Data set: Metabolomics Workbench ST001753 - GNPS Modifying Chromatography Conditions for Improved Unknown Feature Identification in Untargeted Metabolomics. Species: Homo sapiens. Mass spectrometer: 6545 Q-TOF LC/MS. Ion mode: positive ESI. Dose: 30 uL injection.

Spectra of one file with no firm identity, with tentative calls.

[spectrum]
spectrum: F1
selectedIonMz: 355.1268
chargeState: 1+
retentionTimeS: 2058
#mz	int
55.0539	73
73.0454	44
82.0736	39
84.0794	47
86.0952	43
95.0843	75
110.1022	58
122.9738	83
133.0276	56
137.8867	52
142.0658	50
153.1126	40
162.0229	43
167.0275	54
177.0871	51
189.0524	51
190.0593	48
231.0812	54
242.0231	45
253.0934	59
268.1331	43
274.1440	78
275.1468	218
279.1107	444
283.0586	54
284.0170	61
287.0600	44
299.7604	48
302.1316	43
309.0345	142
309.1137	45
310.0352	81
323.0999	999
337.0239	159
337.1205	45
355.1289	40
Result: Neutral losses: CH4O to 323.0999. Fragments with one fitting formula: 55.0539 C4H7+.

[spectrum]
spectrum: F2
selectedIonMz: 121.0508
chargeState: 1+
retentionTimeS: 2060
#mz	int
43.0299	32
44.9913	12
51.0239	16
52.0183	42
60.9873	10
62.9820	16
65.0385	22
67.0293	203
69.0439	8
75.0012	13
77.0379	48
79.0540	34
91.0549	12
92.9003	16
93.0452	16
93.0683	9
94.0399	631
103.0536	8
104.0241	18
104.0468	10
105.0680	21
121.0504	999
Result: [M+H]+ of C5H4N4, probably Purine, c1ncc2nc[nH]c2n1.
Chance of each structure for C5H4N4 [M+H]+: Purine, c1ncc2nc[nH]c2n1: 84%; not listed: 16%
Peaks: m/z 52.0183 C3H2N+ (loss of C2H3N3); m/z 67.0293 C3H3N2+ (loss of C2H2N2); m/z 94.0399 C4H4N3+ (loss of HCN); m/z 121.0504 C5H5N4+ precursor

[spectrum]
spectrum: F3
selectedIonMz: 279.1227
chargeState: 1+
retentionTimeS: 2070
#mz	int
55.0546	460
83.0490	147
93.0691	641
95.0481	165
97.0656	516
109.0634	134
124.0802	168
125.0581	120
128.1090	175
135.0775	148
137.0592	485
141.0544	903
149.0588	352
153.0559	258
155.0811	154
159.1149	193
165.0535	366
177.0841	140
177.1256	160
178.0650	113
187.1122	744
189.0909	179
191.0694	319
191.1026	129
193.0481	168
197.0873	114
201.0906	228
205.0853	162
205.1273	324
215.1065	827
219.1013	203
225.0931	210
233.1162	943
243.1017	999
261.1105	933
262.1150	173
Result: Likely formula C15H18O5 ([M+H]+, ion C15H19O5+).
Chance of each structure for C15H18O5 [M+H]+: Nigbeauvin D, CC=CC=CC1OC=C2C(=CC(=O)C(C)(O)C2O)C1O: 17%; not listed: 83%
Peaks: m/z 55.0546 C4H7+; m/z 83.0490 C5H7O+; m/z 93.0691 C7H9+; m/z 95.0481 C6H7O+; m/z 97.0656 C6H9O+; m/z 137.0592 C8H9O2+; m/z 141.0544 C7H9O3+; m/z 149.0588 C9H9O2+; m/z 165.0535 C9H9O3+; m/z 187.1122 C13H15O+ (loss of C2H4O4); m/z 189.0909 C12H13O2+ (loss of C3H6O3); m/z 191.0694 C11H11O3+ (loss of C4H8O2); m/z 201.0906 C13H13O2+ (loss of C2H6O3); m/z 205.0853 C12H13O3+ (loss of C3H6O2); m/z 215.1065 C14H15O2+ (loss of CH2O2 + H2O); m/z 219.1013 C13H15O3+ (loss of C2H4O2); m/z 233.1162 C14H17O3+ (loss of CH2O2); m/z 243.1017 C15H15O3+ (loss of 2 H2O)

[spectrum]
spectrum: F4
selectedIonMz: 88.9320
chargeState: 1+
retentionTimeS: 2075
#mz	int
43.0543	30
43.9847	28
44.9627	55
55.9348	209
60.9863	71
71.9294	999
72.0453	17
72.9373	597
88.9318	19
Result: Reads as inorganic or metal-containing ion.

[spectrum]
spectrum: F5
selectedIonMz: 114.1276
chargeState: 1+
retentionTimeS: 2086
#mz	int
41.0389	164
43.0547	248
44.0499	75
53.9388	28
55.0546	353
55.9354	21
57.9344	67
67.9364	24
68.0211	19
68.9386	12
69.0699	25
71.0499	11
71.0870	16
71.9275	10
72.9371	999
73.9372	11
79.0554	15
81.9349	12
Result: Ion formula C7H16N+; adduct and structure open. Some main peaks are unassigned, so the spectrum may be mixed.

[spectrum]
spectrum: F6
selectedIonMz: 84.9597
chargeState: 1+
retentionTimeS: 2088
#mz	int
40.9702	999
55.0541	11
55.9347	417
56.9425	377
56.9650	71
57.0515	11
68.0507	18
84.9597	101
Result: Reads as inorganic or metal-containing ion.

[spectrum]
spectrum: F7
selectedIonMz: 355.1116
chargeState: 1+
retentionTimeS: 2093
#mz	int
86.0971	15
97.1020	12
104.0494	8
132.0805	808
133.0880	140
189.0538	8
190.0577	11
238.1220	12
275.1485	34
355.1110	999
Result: Fragments with one fitting formula: 132.0805 C9H10N+. Ranked ion formulas (unconfirmed): C19H19N2O3S+ (score 0.80, explains 75%). The first would be C19H18N2O3S as [M+H]+.

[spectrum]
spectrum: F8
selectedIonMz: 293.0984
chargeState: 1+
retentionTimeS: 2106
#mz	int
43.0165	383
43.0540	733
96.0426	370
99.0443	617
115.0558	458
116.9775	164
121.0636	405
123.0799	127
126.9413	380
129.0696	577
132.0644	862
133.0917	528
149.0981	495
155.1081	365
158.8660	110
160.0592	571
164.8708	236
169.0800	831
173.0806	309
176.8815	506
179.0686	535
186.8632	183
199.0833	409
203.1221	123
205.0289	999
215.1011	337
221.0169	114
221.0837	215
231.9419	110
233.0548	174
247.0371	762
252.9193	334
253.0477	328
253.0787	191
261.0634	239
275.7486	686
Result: Tentative composition C10H17N2O8+.

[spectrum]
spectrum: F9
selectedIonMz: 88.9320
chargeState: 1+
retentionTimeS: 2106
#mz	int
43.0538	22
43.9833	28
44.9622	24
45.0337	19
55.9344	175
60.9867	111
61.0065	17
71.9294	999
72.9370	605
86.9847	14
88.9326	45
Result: Reads as inorganic or metal-containing ion.

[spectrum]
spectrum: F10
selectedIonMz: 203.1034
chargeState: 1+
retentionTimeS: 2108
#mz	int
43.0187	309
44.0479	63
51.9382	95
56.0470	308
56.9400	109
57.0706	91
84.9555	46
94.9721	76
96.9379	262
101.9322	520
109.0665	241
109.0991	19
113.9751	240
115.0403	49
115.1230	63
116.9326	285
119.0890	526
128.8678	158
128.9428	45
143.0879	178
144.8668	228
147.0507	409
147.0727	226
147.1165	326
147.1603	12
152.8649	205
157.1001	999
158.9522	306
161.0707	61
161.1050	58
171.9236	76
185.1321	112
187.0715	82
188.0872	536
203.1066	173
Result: Tentative composition C11H16NaO2+. Another ion of the same compound would help confirm this. Some main peaks are unassigned, so the spectrum may be mixed.

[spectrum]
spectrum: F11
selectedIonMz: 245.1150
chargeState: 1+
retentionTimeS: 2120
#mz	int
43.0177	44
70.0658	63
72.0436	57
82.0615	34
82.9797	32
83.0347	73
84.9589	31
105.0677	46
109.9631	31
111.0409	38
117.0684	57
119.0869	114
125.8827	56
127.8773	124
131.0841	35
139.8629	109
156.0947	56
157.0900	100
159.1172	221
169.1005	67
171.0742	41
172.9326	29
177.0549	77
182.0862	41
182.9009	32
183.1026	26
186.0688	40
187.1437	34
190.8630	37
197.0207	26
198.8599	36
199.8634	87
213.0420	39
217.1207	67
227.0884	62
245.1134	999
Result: Neutral losses: CO to 217.1207. Fragments with one fitting formula: 169.1005 C13H13+, 159.1172 C12H15+, 72.0436 C3H6NO+, 70.0658 C4H8N+, 43.0177 C2H3O+. Often a marker: 70.0658 (proline immonium); isomers are possible.

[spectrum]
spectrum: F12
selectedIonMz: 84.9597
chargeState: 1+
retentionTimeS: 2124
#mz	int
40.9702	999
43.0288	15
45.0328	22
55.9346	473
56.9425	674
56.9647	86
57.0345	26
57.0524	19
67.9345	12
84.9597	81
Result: Reads as inorganic or metal-containing ion.

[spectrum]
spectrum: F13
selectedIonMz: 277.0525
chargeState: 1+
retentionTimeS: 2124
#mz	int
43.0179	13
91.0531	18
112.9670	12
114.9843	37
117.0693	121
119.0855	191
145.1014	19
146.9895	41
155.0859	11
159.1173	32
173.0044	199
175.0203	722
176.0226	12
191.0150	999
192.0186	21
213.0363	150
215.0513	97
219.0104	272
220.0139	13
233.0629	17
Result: Neutral losses: CH2O2 + H2O to 213.0363. Ranked ion formulas (unconfirmed): C14H13O4S+ (score 0.79, explains 79%). The first would be C14H12O4S as [M+H]+. Assuming C14H13O4S+: assigned ions: 219.0104 C11H7O3S+, 215.0513 C13H11OS+, 213.0363 C13H9OS+, 191.0150 C10H7O2S+, 175.0203 C10H7OS+, 117.0693 C9H9+.

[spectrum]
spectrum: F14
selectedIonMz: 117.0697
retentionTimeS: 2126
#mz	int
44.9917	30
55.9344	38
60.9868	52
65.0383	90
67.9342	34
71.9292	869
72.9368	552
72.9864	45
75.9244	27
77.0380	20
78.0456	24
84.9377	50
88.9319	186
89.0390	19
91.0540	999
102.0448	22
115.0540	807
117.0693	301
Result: Ion formula C9H9+; adduct and structure open. May be an in-source fragment.

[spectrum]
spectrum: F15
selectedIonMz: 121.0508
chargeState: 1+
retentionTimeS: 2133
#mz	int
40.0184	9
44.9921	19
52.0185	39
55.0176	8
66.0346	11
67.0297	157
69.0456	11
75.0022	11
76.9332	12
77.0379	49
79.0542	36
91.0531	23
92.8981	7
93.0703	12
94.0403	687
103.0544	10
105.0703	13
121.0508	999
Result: Tentatively Purine, c1ncc2nc[nH]c2n1 (C5H4N4, [M+H]+). This spectrum alone may not be enough to confirm it.
Chance of each structure for C5H4N4 [M+H]+: Purine, c1ncc2nc[nH]c2n1: 59%; not listed: 41%
Peaks: m/z 52.0185 C3H2N+ (loss of C2H3N3); m/z 67.0297 C3H3N2+ (loss of C2H2N2); m/z 94.0403 C4H4N3+ (loss of HCN); m/z 121.0508 C5H5N4+ precursor

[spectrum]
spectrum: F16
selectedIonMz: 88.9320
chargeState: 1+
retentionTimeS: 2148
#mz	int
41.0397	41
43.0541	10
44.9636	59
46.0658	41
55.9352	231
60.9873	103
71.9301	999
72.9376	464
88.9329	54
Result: Reads as inorganic or metal-containing ion.
